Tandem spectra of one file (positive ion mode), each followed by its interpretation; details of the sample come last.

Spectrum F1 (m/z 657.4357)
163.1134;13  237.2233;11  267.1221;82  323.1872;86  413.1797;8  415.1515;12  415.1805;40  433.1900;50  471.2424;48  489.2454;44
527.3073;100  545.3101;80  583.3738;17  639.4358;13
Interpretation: Ion formula probably C39H61O8+. Estimated probability 0.58. Retention 499 s.
Peak formulas, by exact mass: 545.3101: C31H45O8+ (C8H16 lost); 489.2454: C27H37O8+ (C12H24 lost); 471.2424: C27H35O7+ (C12H26O lost); 433.1900: C23H29O8+; 415.1805: C23H27O7+; 323.1872: C18H27O5+; 267.1221: C14H19O5+; 237.2233: C16H29O+; 163.1134: C11H15O+
Structure candidates for C39H60O8 [M+H]+, most likely first: CC(C)(C)c1cc(CCC(=O)OCC(CO)(CO)COC(=O)CCc2cc(C(C)(C)C)c(O)c(C(C)(C)C)c2)cc(C(C)(C)C)c1O, p=0.38; not listed, p=0.62

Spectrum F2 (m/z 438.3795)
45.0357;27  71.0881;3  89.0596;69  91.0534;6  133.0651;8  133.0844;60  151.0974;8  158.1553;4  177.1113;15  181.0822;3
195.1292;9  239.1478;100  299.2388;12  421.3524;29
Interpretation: Ion C23H52NO6+, likely [M+NH4]+ of C23H48O6; structure open. Likely class: Organooxygen compounds. Estimated probability 0.86. Retention 500 s.
Peak formulas, by exact mass: 421.3524: C23H49O6+ (NH3 lost); 239.1478: C10H23O6+ (C13H29N lost); 151.0974: C6H15O4+; 133.0651: C9H9O+; 91.0534: C7H7+
Structure candidates for C23H48O6 [M+NH4]+, most likely first: 2-[2-[2-[2-(2-tridecoxyethoxy)ethoxy]ethoxy]ethoxy]ethanol, CCCCCCCCCCCCCOCCOCCOCCOCCOCCO, p=0.13; CCCCCCCCCCCC(C)OCCOCCOCCOCCOCCO (in silico), p=0.08; CCCCCCCC(CCCCC)OCCOCCOCCOCCOCCO, p=0.03; not listed, p=0.76

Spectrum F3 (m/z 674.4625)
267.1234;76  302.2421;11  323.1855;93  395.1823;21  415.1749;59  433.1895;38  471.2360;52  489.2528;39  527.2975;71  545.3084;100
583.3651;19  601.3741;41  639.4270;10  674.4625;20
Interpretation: Likely CC(C)(C)c1cc(CCC(=O)OCC(CO)(CO)COC(=O)CCc2cc(C(C)(C)C)c(O)c(C(C)(C)C)c2)cc(C(C)(C)C)c1O (C39H60O8, [M+NH4]+). Likely class: Benzene and substituted derivatives. Estimated probability 0.70. Retention 500 s.
Peak formulas, by exact mass: 674.4625: C39H64NO8+ (precursor); 639.4270: C39H59O7+ (H2O + NH3 lost); 601.3741: C35H53O8+ (C4H11N lost); 545.3084: C31H45O8+ (C8H19N lost); 489.2528: C27H37O8+ (C12H27N lost); 433.1895: C23H29O8+; 323.1855: C18H27O5+; 267.1234: C14H19O5+
Structure candidates for C39H60O8 [M+NH4]+, most likely first: CC(C)(C)c1cc(CCC(=O)OCC(CO)(CO)COC(=O)CCc2cc(C(C)(C)C)c(O)c(C(C)(C)C)c2)cc(C(C)(C)C)c1O, p=0.70; not listed, p=0.30

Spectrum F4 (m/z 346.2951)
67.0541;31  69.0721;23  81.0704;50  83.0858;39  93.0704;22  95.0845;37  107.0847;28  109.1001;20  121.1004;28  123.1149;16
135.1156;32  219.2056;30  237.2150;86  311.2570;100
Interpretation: Ion C19H40NO4+, likely [M+NH4]+ of C19H36O4; structure open. Likely class: Glycerolipids. Estimated probability 0.94. Retention 500 s.
Peak formulas, by exact mass: 311.2570: C19H35O3+ (H2O + NH3 lost); 121.1004: C9H13+; 109.1001: C8H13+; 107.0847: C8H11+; 95.0845: C7H11+; 93.0704: C7H9+; 83.0858: C6H11+; 81.0704: C6H9+; 67.0541: C5H7+

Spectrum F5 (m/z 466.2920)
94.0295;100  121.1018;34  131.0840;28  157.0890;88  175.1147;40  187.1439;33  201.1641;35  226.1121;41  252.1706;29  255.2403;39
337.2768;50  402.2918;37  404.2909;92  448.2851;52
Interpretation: Mass differences fit H2O to 448.2851. Low-mass fragments fit 121.1018 C9H13+. Retention 501 s.

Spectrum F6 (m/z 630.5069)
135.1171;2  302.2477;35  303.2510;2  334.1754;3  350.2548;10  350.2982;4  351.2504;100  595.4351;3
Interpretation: Ion formula probably C32H70NO10+. What was isolated is the M+2 isotope of that ion. Retention 501 s.

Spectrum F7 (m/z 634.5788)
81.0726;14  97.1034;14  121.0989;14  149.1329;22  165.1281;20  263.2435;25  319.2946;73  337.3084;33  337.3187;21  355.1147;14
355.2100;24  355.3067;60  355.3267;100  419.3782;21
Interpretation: Ion formula probably C40H76NO4+. Some main peaks are unassigned, so the spectrum may be mixed. Retention 501 s.

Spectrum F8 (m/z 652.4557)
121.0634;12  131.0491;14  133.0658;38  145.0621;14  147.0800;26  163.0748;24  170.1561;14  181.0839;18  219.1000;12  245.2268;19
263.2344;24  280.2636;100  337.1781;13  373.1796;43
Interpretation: Low-mass fragments fit 170.1561 C10H20NO+. Retention 501 s.

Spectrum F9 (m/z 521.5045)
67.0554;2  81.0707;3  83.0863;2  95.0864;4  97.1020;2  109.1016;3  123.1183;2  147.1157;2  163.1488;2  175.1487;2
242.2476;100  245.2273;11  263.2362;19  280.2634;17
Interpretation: Ranked ion formulas (unconfirmed): C33H65N2O2+ 0.42. Retention 502 s.

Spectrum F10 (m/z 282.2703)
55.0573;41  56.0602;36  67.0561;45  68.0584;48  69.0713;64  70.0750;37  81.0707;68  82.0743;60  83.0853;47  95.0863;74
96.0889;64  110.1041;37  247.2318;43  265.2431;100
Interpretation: Ion formula probably C18H34NO+. What was isolated is the M+2 isotope of that ion. Retention 503 s.

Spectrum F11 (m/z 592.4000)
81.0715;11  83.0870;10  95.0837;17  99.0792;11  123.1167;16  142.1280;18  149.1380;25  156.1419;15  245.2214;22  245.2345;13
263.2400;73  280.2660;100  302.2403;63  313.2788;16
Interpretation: Low-mass fragments fit 83.0870 C6H11+, 81.0715 C6H9+. Retention 504 s.

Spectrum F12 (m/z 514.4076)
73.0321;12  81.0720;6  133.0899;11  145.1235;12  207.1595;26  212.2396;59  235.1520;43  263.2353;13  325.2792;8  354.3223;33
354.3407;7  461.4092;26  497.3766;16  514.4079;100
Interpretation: Unknown. Retention 505 s.

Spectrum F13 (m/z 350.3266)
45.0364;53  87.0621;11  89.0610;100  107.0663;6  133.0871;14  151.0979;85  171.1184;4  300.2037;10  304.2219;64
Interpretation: Ion C19H44NO4+, likely [M+NH4]+ of C19H40O4; structure open. Likely class: Organooxygen compounds. Estimated probability 0.87. Retention 506 s.
Peak formulas, by exact mass: 151.0979: C6H15O4+ (C13H29N lost)
Structure candidates for C19H40O4 [M+NH4]+, most likely first: 2-[2-(2-tridecoxyethoxy)ethoxy]ethanol, CCCCCCCCCCCCCOCCOCCOCCO, p=0.46; 2-[2-[2-(11-methyldodecoxy)ethoxy]ethoxy]ethanol, CC(C)CCCCCCCCCCOCCOCCOCCO, p=0.04; 1-[2-[2-(2-pentoxyethoxy)ethoxy]ethoxy]octane, CCCCCCCCOCCOCCOCCOCCCCC, p=0.04; not listed, p=0.46

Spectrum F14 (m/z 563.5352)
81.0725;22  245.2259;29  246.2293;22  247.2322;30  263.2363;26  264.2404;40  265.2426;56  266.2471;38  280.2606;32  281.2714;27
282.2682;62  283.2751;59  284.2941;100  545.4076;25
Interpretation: Not annotated. Retention 507 s.

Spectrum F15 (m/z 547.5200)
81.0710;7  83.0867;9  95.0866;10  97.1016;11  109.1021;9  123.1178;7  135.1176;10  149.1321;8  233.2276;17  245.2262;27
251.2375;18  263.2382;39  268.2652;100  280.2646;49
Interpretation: Ranked ion formulas (unconfirmed): C35H67N2O2+ 0.53. Assuming C35H67N2O2+: fragments: 280.2646 C18H34NO+, 268.2652 C17H34NO+, 263.2382 C18H31O+, 251.2375 C17H31O+, 245.2262 C18H29+, 233.2276 C17H29+, 149.1321 C11H17+, 135.1176 C10H15+, 123.1178 C9H15+, 109.1021 C8H13+, 97.1016 C7H13+, 95.0866 C7H11+, 83.0867 C6H11+, 81.0710 C6H9+. Retention 508 s.

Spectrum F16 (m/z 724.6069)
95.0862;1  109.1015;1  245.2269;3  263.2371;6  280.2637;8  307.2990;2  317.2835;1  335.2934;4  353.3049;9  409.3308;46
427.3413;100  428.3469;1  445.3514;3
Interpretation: Ranked ion formulas (unconfirmed): C43H82NO7+ 0.60. Top candidate: [M+H]+ of C43H81NO7. Assuming C43H82NO7+: peaks explained: 427.3413 C25H47O5+, 409.3308 C25H45O4+, 353.3049 C22H41O3+, 280.2637 C18H34NO+, 263.2371 C18H31O+. Retention 510 s.

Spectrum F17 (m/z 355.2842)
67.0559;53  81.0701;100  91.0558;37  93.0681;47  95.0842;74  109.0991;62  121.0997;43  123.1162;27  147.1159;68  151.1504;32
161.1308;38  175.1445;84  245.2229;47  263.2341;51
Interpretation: Composition C21H39O4+; not identified further. A better scan would help confirm this. Retention 510 s.

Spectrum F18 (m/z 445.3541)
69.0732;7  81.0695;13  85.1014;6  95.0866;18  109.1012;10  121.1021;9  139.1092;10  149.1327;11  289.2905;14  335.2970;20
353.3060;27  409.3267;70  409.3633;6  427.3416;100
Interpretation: Tentatively the lipid MG 22:1;O2 (C25H48O6, [M+H]+). Estimated probability 0.59. Retention 510 s.
Peak formulas, by exact mass: 427.3416: C25H47O5+ (H2O lost); 353.3060: C22H41O3+ (C3H8O3 lost); 335.2970: C22H39O2+ (C3H10O4 lost); 149.1327: C11H17+; 121.1021: C9H13+; 109.1012: C8H13+; 95.0866: C7H11+; 85.1014: C6H13+; 81.0695: C6H9+

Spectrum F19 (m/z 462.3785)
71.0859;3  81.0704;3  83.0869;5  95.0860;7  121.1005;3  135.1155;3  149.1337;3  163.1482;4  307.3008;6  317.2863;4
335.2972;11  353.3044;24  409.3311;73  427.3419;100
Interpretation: Likely the lipid MG 22:1;O2 (C25H48O6, [M+NH4]+). Estimated probability 0.75. Retention 510 s.
Peak formulas, by exact mass: 427.3419: C25H47O5+ (H2O + NH3 lost); 409.3311: C25H45O4+ (2 H2O + NH3 lost); 353.3044: C22H41O3+ (C3H11NO3 lost); 335.2972: C22H39O2+ (C3H13NO4 lost); 317.2863: C22H37O+ (C3H15NO5 lost); 163.1482: C12H19+; 95.0860: C7H11+; 83.0869: C6H11+

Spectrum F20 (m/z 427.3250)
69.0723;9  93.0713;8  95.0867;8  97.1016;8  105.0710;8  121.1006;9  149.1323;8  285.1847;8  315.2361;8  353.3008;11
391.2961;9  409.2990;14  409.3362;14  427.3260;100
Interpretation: Ion formula probably C28H43O3+. A better scan would help confirm this. Retention 511 s.

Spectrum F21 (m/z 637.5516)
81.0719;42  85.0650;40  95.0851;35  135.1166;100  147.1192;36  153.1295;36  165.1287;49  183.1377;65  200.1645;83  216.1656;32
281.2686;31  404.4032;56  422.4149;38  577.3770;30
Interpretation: No annotation. Retention 511 s.

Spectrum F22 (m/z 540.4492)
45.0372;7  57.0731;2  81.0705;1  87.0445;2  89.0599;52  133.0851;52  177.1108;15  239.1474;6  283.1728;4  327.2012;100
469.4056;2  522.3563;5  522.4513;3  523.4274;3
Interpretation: [M+NH4]+ of C28H58O8; a weak lead is CCCCCCCCCCCCCCOCCOCCOCCOCCOCCOCCOCCO or something close to it. Likely class: Organooxygen compounds. Estimated probability 0.59. Retention 512 s.
Peak formulas, by exact mass: 327.2012: C14H31O8+; 239.1474: C10H23O6+
Structure candidates for C28H58O8 [M+NH4]+, most likely first: CCCCCCCCCCCCCCOCCOCCOCCOCCOCCOCCOCCO, p=0.59; not listed, p=0.41

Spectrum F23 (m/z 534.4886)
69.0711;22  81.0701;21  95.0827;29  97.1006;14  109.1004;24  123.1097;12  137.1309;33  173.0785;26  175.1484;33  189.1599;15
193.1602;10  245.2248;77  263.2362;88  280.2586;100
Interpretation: Ion formula probably C34H64NO3+. A better scan would help confirm this. Retention 513 s.

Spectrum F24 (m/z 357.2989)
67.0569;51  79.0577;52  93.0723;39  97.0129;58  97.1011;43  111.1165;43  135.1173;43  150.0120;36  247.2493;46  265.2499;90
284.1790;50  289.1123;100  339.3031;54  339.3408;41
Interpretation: Composition C21H41O4+; not identified further. Retention 515 s.

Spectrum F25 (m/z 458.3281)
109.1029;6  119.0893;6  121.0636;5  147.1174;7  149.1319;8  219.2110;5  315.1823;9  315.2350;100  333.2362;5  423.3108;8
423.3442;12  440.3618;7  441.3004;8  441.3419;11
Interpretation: Low-mass fragments fit 147.1174 C11H15+, 109.1029 C8H13+. Retention 516 s.

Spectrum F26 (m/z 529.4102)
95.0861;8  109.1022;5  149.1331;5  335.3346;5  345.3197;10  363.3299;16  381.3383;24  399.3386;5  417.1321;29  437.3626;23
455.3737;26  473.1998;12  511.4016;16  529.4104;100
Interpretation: Ion formula probably C30H57O7+. Estimated probability 0.71. Retention 516 s.
Peak formulas, by exact mass: 529.4104: C30H57O7+ (precursor); 511.4016: C30H55O6+ (H2O lost); 455.3737: C27H51O5+ (C3H6O2 lost); 437.3626: C27H49O4+ (C3H8O3 lost); 381.3383: C24H45O3+ (C6H12O4 lost); 363.3299: C24H43O2+ (C6H14O5 lost); 335.3346: C23H43O+ (C7H14O6 lost); 149.1331: C11H17+; 109.1022: C8H13+; 95.0861: C7H11+

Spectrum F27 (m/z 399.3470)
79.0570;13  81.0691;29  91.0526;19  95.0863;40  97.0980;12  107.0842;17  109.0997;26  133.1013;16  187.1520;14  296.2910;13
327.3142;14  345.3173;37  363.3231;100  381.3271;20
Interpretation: Ion C24H47O4+, likely [M+H]+ of C24H46O4; structure open. Retention 516 s.

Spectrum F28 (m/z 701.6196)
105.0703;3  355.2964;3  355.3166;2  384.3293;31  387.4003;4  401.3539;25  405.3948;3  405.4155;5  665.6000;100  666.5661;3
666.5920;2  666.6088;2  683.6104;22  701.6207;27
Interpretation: [M+H]+ of C44H80N2O4; a weak lead is CCCCCCC(O)CCCCCCCCCCC(=O)NCc1cccc(CNC(=O)CCCCCCCCCCC(O)CCCCCC)c1 or something close to it. Likely class: Fatty Acyls. Estimated probability 0.54. Retention 517 s.
Peak formulas, by exact mass: 701.6207: C44H81N2O4+ (precursor); 683.6104: C44H79N2O3+ (H2O lost); 665.6000: C44H77N2O2+ (2 H2O lost); 401.3539: C26H45N2O+; 384.3293: C26H42NO+
Structure candidates for C44H80N2O4 [M+H]+, most likely first: CCCCCCC(O)CCCCCCCCCCC(=O)NCc1cccc(CNC(=O)CCCCCCCCCCC(O)CCCCCC)c1, p=0.54; CCCCCCC(O)CCCCCCCCCCC(=O)NCc1ccc(CNC(=O)CCCCCCCCCCC(O)CCCCCC)cc1, p=0.05; not listed, p=0.41

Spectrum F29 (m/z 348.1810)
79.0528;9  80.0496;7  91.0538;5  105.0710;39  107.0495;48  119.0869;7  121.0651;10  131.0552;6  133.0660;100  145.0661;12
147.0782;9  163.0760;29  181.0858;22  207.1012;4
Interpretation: Ion C19H26NO5+, likely [M+NH4]+ of C19H22O5; structure open. Estimated probability 0.74. Retention 518 s.
Peak formulas, by exact mass: 181.0858: C10H13O3+ (C9H13NO2 lost); 163.0760: C10H11O2+ (C9H15NO3 lost); 145.0661: C10H9O+; 133.0660: C9H9O+; 121.0651: C8H9O+; 119.0869: C9H11+; 107.0495: C7H7O+; 105.0710: C8H9+; 91.0538: C7H7+
Structure candidates for C19H22O5 [M+NH4]+, most likely first: OCC(O)COc1ccc(Cc2ccc(OCC3CO3)cc2)cc1, p=0.13; OCC(O)COc1ccccc1Cc1ccccc1OCC1CO1, p=0.06; OCC(O)COc1ccccc1Cc1ccc(OCC2CO2)cc1, p=0.05; not listed, p=0.76

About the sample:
Source given for the study: unidentified soil organisms
Mass spectrometer: TripleTOF 5600
Study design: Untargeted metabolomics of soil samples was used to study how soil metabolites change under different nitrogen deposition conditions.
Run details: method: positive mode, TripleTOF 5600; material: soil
Project: Nitrogen deposition soil samples
MassIVE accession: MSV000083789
